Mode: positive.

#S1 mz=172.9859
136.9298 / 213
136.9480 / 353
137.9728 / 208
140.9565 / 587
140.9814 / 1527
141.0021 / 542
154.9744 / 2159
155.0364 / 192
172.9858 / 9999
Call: Reads as inorganic or metal-containing ion. Retention time: 517 s.

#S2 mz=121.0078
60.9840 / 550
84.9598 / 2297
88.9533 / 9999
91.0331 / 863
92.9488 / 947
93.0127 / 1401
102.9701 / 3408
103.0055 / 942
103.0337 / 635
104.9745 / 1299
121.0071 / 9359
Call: Reads as inorganic or metal-containing ion. Retention time: 518 s.

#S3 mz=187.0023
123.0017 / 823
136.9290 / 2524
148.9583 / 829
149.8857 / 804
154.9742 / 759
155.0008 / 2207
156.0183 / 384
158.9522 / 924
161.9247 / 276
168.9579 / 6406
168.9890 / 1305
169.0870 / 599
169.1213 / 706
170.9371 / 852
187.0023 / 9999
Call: Reads as inorganic or metal-containing ion. Retention time: 518 s.

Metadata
Instrument: 6545 Q-TOF LC/MS
Run details: run type: blank
Study: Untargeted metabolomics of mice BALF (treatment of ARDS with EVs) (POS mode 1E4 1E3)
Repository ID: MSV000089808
